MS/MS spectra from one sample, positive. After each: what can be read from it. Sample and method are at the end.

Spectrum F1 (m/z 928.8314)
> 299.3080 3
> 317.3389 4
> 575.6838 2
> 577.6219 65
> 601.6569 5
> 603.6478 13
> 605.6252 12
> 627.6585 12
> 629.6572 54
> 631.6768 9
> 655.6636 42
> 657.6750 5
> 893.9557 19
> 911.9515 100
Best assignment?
Ion formula C59H110NO6+; adduct and structure open. This scan alone may not settle the call. RT = 28.5 min

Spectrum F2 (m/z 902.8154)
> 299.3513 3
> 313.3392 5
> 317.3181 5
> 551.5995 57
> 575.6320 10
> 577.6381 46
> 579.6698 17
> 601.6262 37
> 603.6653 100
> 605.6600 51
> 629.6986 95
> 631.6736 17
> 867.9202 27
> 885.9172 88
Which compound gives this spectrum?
Ion formula C57H108NO6+; adduct and structure open. RT = 28.5 min

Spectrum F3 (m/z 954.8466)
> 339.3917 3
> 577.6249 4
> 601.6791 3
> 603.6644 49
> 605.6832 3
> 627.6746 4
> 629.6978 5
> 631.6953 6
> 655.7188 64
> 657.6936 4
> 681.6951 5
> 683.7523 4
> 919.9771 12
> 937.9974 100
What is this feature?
Ion formula probably C61H112NO6+. This scan alone may not settle the call. RT = 28.5 min

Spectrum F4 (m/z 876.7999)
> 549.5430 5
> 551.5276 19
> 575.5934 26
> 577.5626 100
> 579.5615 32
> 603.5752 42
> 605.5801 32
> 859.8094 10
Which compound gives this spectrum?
Ion formula probably C55H106NO6+. RT = 28.5 min

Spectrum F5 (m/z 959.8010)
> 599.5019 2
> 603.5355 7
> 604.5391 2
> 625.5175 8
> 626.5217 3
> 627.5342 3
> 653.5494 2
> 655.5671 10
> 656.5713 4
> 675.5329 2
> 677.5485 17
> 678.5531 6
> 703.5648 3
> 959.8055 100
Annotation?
Ion formula probably C61H108NaO6+. RT = 28.5 min.
Fragment ions: m/z 603.5355 C39H71O4+ | m/z 655.5671 C43H75O4+ | m/z 675.5329 C43H72NaO4+ | m/z 703.5648 C45H76NaO4+ | m/z 959.8055 C61H108NaO6+ (precursor)

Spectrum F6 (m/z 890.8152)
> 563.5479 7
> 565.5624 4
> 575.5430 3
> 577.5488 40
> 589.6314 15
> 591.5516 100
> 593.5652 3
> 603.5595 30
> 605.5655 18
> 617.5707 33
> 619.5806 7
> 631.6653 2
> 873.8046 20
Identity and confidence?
Ion formula probably C56H108NO6+. This scan alone may not settle the call. RT = 28.5 min

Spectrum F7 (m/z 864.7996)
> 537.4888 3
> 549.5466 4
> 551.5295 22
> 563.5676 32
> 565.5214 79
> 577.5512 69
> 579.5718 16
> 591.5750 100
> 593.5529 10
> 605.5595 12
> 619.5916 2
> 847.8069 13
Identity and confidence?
Ion formula probably C54H106NO6+. RT = 28.5 min

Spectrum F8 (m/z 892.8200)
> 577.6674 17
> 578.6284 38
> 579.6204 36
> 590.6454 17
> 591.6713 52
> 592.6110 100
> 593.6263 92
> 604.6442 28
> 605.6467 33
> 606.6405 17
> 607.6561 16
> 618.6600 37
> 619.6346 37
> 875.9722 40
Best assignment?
Ion formula C56H108NO6+; adduct and structure open. The selected precursor is its M+2 isotope peak. RT = 28.6 min

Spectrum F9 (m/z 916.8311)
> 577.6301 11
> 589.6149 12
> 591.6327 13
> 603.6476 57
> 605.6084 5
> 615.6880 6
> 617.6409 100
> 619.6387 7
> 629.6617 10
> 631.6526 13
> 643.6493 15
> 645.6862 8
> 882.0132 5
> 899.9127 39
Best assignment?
Ion formula C58H110NO6+; adduct and structure open. This scan alone may not settle the call. RT = 28.6 min

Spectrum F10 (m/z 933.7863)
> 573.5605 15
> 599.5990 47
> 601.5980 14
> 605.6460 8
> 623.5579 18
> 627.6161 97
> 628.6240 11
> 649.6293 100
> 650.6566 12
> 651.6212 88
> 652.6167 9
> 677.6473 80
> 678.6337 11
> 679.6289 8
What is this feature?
Ion C59H106NaO6+, likely [M+Na]+ of C59H106O6; structure open. Class: Glycerolipids. This scan alone may not settle the call. Estimated probability 0.80. RT = 28.6 min.
Fragment ions: m/z 599.5990 C38H79O4+ | m/z 623.5579 C37H76NaO5+ | m/z 649.6293 C46H81O+ | m/z 677.6473 C44H85O4+ | m/z 678.6337 C47H82O2+•

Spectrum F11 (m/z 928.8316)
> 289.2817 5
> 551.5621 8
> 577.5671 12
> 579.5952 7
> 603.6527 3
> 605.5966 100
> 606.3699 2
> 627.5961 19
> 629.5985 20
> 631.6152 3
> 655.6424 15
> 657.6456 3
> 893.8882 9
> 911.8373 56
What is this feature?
Ion formula probably C59H110NO6+. RT = 28.6 min

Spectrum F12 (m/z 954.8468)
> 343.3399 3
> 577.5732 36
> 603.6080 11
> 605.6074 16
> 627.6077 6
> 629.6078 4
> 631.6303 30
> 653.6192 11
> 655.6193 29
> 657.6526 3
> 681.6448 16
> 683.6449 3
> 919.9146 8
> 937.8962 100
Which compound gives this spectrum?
Ion formula probably C61H112NO6+. RT = 28.6 min

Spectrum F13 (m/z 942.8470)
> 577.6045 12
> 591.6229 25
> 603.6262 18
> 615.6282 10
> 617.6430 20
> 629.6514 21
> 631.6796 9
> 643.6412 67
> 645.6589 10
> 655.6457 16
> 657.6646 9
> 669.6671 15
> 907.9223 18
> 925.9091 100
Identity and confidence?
Ion formula probably C60H112NO6+. This scan alone may not settle the call. RT = 28.6 min

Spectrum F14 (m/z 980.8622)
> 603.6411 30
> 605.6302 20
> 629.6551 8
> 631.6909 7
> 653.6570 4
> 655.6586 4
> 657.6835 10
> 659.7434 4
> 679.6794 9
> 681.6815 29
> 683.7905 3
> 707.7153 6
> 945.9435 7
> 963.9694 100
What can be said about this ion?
Ion formula probably C63H114NO6+. This scan alone may not settle the call. Some main peaks are unassigned, so the spectrum may be mixed. RT = 28.7 min

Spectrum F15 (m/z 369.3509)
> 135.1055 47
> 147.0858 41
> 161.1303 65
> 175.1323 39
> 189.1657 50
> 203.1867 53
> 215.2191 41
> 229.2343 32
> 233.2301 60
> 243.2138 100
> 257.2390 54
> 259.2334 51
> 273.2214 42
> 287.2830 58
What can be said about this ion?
Ion formula probably C27H45+. This scan alone may not settle the call. Some main peaks are unassigned, so the spectrum may be mixed. RT = 28.7 min

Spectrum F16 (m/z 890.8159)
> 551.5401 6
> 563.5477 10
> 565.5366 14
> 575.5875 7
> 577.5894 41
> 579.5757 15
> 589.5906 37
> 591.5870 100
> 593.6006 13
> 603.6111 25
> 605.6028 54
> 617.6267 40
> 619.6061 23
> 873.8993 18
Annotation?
Ion formula probably C56H108NO6+. RT = 28.7 min

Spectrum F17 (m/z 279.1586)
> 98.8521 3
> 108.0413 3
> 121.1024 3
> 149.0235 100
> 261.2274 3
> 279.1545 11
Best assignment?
Ion C16H23O4+, likely [M+H]+ of C16H22O4; structure open. Class: Benzene and substituted derivatives. Estimated probability 0.83. RT = 28.7 min.
Chance of each structure for C16H22O4 [M+H]+: Dibutyl phthalate, CCCCOC(=O)c1ccccc1C(=O)OCCCC (0.30) | Diisobutyl phthalate, CC(C)COC(=O)c1ccccc1C(=O)OCC(C)C (0.08) | Octyl hydrogen phthalate, CCCCCCCCOC(=O)c1ccccc1C(=O)O (0.08) | Butyl isobutyl phthalate, CCCCOC(=O)c1ccccc1C(=O)OCC(C)C (0.03) | 2-Methyl butyl propyl phthalate, CCCOC(=O)c1ccccc1C(=O)OCC(C)CC (0.03) | none of these (0.48)
Fragment ions: m/z 149.0235 C8H5O3+

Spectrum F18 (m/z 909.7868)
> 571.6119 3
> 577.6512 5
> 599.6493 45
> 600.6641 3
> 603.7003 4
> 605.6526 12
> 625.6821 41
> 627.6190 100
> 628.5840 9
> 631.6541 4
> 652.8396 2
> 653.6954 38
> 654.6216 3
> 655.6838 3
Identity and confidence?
Ion formula C57H106NaO6+; adduct and structure open. This scan alone may not settle the call. RT = 28.7 min

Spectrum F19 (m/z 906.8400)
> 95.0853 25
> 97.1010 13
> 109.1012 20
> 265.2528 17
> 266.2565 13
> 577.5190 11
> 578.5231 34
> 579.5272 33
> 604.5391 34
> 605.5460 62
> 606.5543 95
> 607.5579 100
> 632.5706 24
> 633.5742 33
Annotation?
Ion formula probably C57H110NO6+. The selected precursor is its M+2 isotope peak. RT = 28.8 min

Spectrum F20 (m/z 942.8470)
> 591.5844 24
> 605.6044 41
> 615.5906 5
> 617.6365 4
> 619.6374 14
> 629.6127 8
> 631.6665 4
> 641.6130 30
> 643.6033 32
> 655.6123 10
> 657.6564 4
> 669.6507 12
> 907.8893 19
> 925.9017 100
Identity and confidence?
Ion formula probably C60H112NO6+. Class: Glycerolipids. Estimated probability 0.81. RT = 28.8 min.
Fragment ions: m/z 591.5844 C43H75+ | m/z 605.6044 C44H77+ | m/z 615.5906 C38H79O5+ | m/z 619.6374 C42H83O2+ | m/z 641.6130 C43H79NO2+• | m/z 643.6033 C43H79O3+

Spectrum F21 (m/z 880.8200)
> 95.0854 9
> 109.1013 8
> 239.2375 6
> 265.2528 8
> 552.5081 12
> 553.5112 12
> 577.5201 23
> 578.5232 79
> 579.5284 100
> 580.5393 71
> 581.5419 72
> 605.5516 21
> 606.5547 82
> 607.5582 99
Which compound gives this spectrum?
Ion formula probably C55H108NO6+. The selected precursor is its M+2 isotope peak. RT = 28.8 min

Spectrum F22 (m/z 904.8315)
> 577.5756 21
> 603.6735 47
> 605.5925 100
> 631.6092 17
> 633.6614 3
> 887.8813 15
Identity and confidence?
Ion formula C57H110NO6+; adduct and structure open. This scan alone may not settle the call. RT = 28.8 min

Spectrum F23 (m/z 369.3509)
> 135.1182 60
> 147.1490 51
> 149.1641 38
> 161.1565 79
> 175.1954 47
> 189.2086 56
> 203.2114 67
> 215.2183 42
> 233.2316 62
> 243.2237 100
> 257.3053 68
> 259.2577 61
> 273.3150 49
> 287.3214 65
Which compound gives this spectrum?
Ion formula probably C27H45+. This scan alone may not settle the call. Some main peaks are unassigned, so the spectrum may be mixed. RT = 28.8 min

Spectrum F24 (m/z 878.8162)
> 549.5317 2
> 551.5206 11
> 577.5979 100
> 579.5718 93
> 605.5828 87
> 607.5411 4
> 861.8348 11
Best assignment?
Ion formula C55H108NO6+; adduct and structure open. This scan alone may not settle the call. RT = 28.9 min

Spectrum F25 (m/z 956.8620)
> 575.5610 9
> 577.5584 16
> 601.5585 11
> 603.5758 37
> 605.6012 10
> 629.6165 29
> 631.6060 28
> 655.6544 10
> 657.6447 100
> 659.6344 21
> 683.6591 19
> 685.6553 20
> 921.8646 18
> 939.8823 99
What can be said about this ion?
Ion formula C61H114NO6+; adduct and structure open. RT = 28.9 min

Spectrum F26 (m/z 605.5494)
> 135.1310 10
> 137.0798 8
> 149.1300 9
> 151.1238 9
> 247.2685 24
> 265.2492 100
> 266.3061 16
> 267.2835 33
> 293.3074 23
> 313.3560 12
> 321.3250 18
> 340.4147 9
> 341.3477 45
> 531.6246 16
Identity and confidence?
Ion formula probably C39H73O4+. RT = 29.0 min

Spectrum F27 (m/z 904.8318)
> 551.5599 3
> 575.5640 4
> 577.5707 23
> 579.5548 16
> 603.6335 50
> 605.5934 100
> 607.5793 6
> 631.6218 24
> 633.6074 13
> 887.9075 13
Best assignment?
Ion formula C57H110NO6+; adduct and structure open. This scan alone may not settle the call. RT = 29.0 min

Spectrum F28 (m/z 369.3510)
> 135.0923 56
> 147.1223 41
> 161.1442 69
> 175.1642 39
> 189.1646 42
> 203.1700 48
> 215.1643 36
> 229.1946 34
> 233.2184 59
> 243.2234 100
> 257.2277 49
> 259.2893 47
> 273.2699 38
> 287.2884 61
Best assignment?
Ion formula probably C27H45+. This scan alone may not settle the call. Some main peaks are unassigned, so the spectrum may be mixed. RT = 29.0 min

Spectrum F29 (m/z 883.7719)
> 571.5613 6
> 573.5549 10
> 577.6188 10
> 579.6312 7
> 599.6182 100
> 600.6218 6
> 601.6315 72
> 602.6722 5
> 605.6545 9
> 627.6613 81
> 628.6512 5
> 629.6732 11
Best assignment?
Ion formula C55H104NaO6+; adduct and structure open. This scan alone may not settle the call. RT = 29.0 min

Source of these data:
Species: Homo sapiens
Instrument: LTQ Orbitrap Velos
Material: hepatocarcinoma cell line cells
Extract: chloroform/methanol lipid phase (MPLEx)
Method: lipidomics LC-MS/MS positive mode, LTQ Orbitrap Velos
Time: 24 h
Treatment: Ebola virus infection
Title: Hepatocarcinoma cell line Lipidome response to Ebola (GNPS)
